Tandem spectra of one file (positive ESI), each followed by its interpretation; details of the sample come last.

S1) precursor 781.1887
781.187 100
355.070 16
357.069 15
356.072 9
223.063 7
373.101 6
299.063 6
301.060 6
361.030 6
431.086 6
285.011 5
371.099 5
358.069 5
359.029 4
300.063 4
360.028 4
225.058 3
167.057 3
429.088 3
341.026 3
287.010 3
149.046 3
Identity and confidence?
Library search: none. No confident formula. Fragments with one fitting formula: 167.057 C6H7N4O2+, 149.046 C6H5N4O+. It comes off at 10.0 min.

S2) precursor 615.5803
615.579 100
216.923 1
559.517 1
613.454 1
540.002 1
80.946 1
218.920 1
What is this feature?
Reads as inorganic or metal-containing ion. This scan alone may not settle the call. (p = 0.78). It comes off at 12.0 min.

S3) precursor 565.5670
282.280 100 C18H36NO+
310.313 88
327.337 36 C20H43N2O+
299.306 34 C18H39N2O+
311.313 30
281.296 24 C18H37N2+
283.285 21
309.329 19
565.565 11 precursor
328.342 8
300.309 4
563.376 4
312.322 3
Identity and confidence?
Tentative composition C36H73N2O2+. The call may need more than this one scan. (p = 0.83). It comes off at 9.8 min.
Possible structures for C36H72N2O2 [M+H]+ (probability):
- N-[2-(hexadecanoylamino)ethyl]octadecanamide, CCCCCCCCCCCCCCCCCC(=O)NCCNC(=O)CCCCCCCCCCCCCCC (11%)
- CCCCCCCCCCCCCCCC(=O)NCCN(CC)C(=O)CCCCCCCCCCCCCCC (in silico) (5%)
- none of these (84%)

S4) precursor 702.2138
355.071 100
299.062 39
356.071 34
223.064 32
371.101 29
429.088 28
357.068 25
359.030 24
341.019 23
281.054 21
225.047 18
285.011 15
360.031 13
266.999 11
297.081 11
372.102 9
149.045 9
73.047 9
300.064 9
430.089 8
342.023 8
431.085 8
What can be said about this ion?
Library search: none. No confident formula. It comes off at 9.5 min.

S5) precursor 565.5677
282.280 100 C18H36NO+
310.311 99 C20H40NO+
299.306 24 C18H39N2O+
327.337 23 C20H43N2O+
311.315 22
283.283 20
309.327 20 C20H41N2+
281.296 17 C18H37N2+
565.563 8 precursor
300.309 5
328.341 5
312.319 2
284.287 2
Annotation?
[M+H]+ of C36H72N2O2; probably N-[2-(hexadecanoylamino)ethyl]octadecanamide, CCCCCCCCCCCCCCCCCC(=O)NCCNC(=O)CCCCCCCCCCCCCCC or a near isomer. Class: Fatty Acyls. (p = 0.73). It comes off at 9.9 min.
Possible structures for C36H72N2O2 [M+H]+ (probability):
- N-[2-(hexadecanoylamino)ethyl]octadecanamide, CCCCCCCCCCCCCCCCCC(=O)NCCNC(=O)CCCCCCCCCCCCCCC (73%)
- none of these (27%)

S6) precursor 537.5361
282.280 100 C18H36NO+
299.306 23 C18H39N2O+
283.284 19
281.296 17 C18H37N2+
300.311 4
537.535 2 precursor
284.285 2
What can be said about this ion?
Tentatively N-[2-(hexadecanoylamino)ethyl]hexadecanamide, CCCCCCCCCCCCCCCC(=O)NCCNC(=O)CCCCCCCCCCCCCCC or a related isomer (C34H68N2O2, [M+H]+). Class: Fatty Acyls. (p = 0.68). It comes off at 11.5 min.
Possible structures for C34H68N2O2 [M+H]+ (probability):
- N-[2-(hexadecanoylamino)ethyl]hexadecanamide, CCCCCCCCCCCCCCCC(=O)NCCNC(=O)CCCCCCCCCCCCCCC (68%)
- none of these (32%)

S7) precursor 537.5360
282.280 100 C18H36NO+
299.306 22 C18H39N2O+
283.283 21
281.296 16 C18H37N2+
300.309 4
537.537 4 precursor
Annotation?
Tentatively N-[2-(hexadecanoylamino)ethyl]hexadecanamide, CCCCCCCCCCCCCCCC(=O)NCCNC(=O)CCCCCCCCCCCCCCC or a related isomer (C34H68N2O2, [M+H]+). Class: Fatty Acyls. (p = 0.68). It comes off at 11.5 min.
Possible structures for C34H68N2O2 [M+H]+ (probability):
- N-[2-(hexadecanoylamino)ethyl]hexadecanamide, CCCCCCCCCCCCCCCC(=O)NCCNC(=O)CCCCCCCCCCCCCCC (68%)
- none of these (32%)

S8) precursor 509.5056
254.249 100 C16H32NO+
282.280 97 C18H36NO+
253.264 24 C16H33N2+
299.306 22 C18H39N2O+
283.282 19
281.295 18 C18H37N2+
271.273 16
255.251 14
226.217 11 C14H28NO+
310.311 9 C20H40NO+
509.499 8
507.335 7
256.255 4
300.311 4
227.227 4
427.346 3
318.790 3
311.309 3
336.801 3
272.283 3
Annotation?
Tentatively N-[2-(tetradecanoylamino)ethyl]hexadecanamide, CCCCCCCCCCCCCCCC(=O)NCCNC(=O)CCCCCCCCCCCCC or a related isomer (C32H64N2O2, [M+H]+). Class: Fatty Acyls. (p = 0.50). It comes off at 10.7 min.
Possible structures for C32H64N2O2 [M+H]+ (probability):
- N-[2-(tetradecanoylamino)ethyl]hexadecanamide, CCCCCCCCCCCCCCCC(=O)NCCNC(=O)CCCCCCCCCCCCC (50%)
- none of these (50%)

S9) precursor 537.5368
282.280 100 C18H36NO+
299.305 21
281.294 15
283.282 14
381.802 8
300.308 6
408.790 5
355.066 5
309.107 5
499.281 5
365.160 4
253.042 4
266.996 4
What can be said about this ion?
Likely formula C34H68N2O2 ([M+H]+, ion C34H69N2O2+). This scan alone may not settle the call. (p = 0.86). It comes off at 10.0 min.
Possible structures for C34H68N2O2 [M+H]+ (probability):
- N-[2-(hexadecanoylamino)ethyl]hexadecanamide, CCCCCCCCCCCCCCCC(=O)NCCNC(=O)CCCCCCCCCCCCCCC (24%)
- 2-hexyl-N-[2-(2-hexyldecanoylamino)ethyl]decanamide, CCCCCCCCC(CCCCCC)C(=O)NCCNC(=O)C(CCCCCC)CCCCCCCC (4%)
- none of these (72%)

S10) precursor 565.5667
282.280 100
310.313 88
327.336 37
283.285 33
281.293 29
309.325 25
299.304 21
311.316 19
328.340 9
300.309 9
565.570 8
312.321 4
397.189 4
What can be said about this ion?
Tentative composition C36H73N2O2+. The call may need more than this one scan. It comes off at 10.5 min.

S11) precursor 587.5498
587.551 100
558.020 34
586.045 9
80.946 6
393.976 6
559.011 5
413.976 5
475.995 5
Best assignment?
Composition C36H72N2NaO2+; not identified further. This ion alone may not settle the call. It comes off at 10.3 min.

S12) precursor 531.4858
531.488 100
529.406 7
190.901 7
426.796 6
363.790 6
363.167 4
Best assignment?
Composition C32H64N2NaO2+; not identified further. This ion alone may not settle the call. It comes off at 10.7 min.

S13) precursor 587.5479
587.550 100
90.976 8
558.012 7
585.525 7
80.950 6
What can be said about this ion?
Reads as inorganic or metal-containing ion. (p = 0.80). It comes off at 11.7 min.

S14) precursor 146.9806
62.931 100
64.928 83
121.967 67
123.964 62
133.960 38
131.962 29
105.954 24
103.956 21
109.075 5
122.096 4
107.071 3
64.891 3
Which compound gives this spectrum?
Reads as inorganic or metal-containing ion. (p = 0.80). It comes off at 12.1 min.

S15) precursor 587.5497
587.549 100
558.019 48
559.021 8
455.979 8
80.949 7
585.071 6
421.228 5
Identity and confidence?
Composition C36H72N2NaO2+; not identified further. This ion alone may not settle the call. It comes off at 10.3 min.

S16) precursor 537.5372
282.280 100 C18H36NO+
283.285 21
299.308 19 C18H39N2O+
381.801 14
408.791 13
363.788 12
281.297 10 C18H37N2+
318.795 9
300.311 7
363.173 6
336.806 6
453.784 5
537.540 5 precursor
284.286 4
426.790 4
409.790 4
190.869 4
299.067 4
254.249 4
473.805 4
365.168 4
397.798 4
Annotation?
Tentatively N-[2-(hexadecanoylamino)ethyl]hexadecanamide, CCCCCCCCCCCCCCCC(=O)NCCNC(=O)CCCCCCCCCCCCCCC or a related isomer (C34H68N2O2, [M+H]+). (p = 0.64). It comes off at 10.5 min.
Possible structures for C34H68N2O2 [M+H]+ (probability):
- N-[2-(hexadecanoylamino)ethyl]hexadecanamide, CCCCCCCCCCCCCCCC(=O)NCCNC(=O)CCCCCCCCCCCCCCC (64%)
- none of these (36%)

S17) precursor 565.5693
282.279 100 C18H36NO+
310.312 91 C20H40NO+
311.313 29
299.306 26 C18H39N2O+
327.337 25 C20H43N2O+
309.325 21
283.283 18
281.296 17 C18H37N2+
565.567 9 precursor
328.342 9
312.315 6
563.381 5
300.315 5
284.288 4
284.814 4
Identity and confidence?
[M+H]+ of C36H72N2O2; probably N-[2-(hexadecanoylamino)ethyl]octadecanamide, CCCCCCCCCCCCCCCCCC(=O)NCCNC(=O)CCCCCCCCCCCCCCC or a near isomer. Class: Fatty Acyls. (p = 0.73). It comes off at 9.8 min.
Possible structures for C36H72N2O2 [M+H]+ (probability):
- N-[2-(hexadecanoylamino)ethyl]octadecanamide, CCCCCCCCCCCCCCCCCC(=O)NCCNC(=O)CCCCCCCCCCCCCCC (73%)
- none of these (27%)

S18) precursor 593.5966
310.312 100 C20H40NO+
327.337 33 C20H43N2O+
311.317 24
309.326 17 C20H41N2+
593.596 7 precursor
312.323 6
328.342 5
90.977 4
575.576 2
Which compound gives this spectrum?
[M+H]+ of C38H76N2O2; probably CCCCCCCCCCCCCCCCCC(=O)NCCNC(=O)CCCCCCCCCCCCCCCCC or a near isomer. Class: Fatty Acyls. (p = 0.75). It comes off at 12.0 min.
Possible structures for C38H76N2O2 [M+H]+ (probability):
- CCCCCCCCCCCCCCCCCC(=O)NCCNC(=O)CCCCCCCCCCCCCCCCC (75%)
- none of these (25%)

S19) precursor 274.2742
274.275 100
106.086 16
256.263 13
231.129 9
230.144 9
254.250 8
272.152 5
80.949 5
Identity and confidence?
Tentative composition C16H36NO2+. It comes off at 12.1 min.

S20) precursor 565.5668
310.312 100 C20H40NO+
282.281 94 C18H36NO+
283.284 24
327.337 22 C20H43N2O+
299.306 21 C18H39N2O+
311.315 21
281.295 19 C18H37N2+
309.326 16 C20H41N2+
565.567 8 precursor
300.307 6
328.340 4
284.290 3
Which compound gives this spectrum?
[M+H]+ of C36H72N2O2; probably N-[2-(hexadecanoylamino)ethyl]octadecanamide, CCCCCCCCCCCCCCCCCC(=O)NCCNC(=O)CCCCCCCCCCCCCCC or a near isomer. Class: Fatty Acyls. (p = 0.73). It comes off at 9.9 min.
Possible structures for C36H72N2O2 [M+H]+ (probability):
- N-[2-(hexadecanoylamino)ethyl]octadecanamide, CCCCCCCCCCCCCCCCCC(=O)NCCNC(=O)CCCCCCCCCCCCCCC (73%)
- none of these (27%)

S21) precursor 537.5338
282.280 100 C18H36NO+
283.283 21
299.306 19 C18H39N2O+
281.297 18 C18H37N2+
537.537 5 precursor
300.307 4
318.792 2
Best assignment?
Tentatively N-[2-(hexadecanoylamino)ethyl]hexadecanamide, CCCCCCCCCCCCCCCC(=O)NCCNC(=O)CCCCCCCCCCCCCCC or a related isomer (C34H68N2O2, [M+H]+). Class: Fatty Acyls. (p = 0.68). It comes off at 11.5 min.
Possible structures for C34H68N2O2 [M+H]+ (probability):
- N-[2-(hexadecanoylamino)ethyl]hexadecanamide, CCCCCCCCCCCCCCCC(=O)NCCNC(=O)CCCCCCCCCCCCCCC (68%)
- none of these (32%)

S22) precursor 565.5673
310.311 100 C20H40NO+
282.280 93 C18H36NO+
327.338 26 C20H43N2O+
309.327 21 C20H41N2+
283.284 21
311.314 21
299.305 20
281.296 17 C18H37N2+
565.566 11 precursor
328.342 5
300.310 5
284.291 3
312.323 3
What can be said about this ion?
[M+H]+ of C36H72N2O2; probably N-[2-(hexadecanoylamino)ethyl]octadecanamide, CCCCCCCCCCCCCCCCCC(=O)NCCNC(=O)CCCCCCCCCCCCCCC or a near isomer. Class: Fatty Acyls. (p = 0.73). It comes off at 9.9 min.
Possible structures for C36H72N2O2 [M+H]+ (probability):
- N-[2-(hexadecanoylamino)ethyl]octadecanamide, CCCCCCCCCCCCCCCCCC(=O)NCCNC(=O)CCCCCCCCCCCCCCC (73%)
- none of these (27%)

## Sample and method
Species: Acinonyx jubatus
Acquired on: maXis
Study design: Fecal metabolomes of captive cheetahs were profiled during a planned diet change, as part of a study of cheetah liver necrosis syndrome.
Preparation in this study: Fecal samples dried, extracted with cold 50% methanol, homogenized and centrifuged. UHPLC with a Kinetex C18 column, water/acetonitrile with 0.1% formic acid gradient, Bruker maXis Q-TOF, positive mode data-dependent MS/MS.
Extract: 50% methanol
Method: C18 UHPLC, maXis Q-TOF, positive mode
Treatment: diet transition phase 2
Material: feces
Dataset: SEED - Cheetah diet / livers necrosis study - Ion Identity Networking
Repository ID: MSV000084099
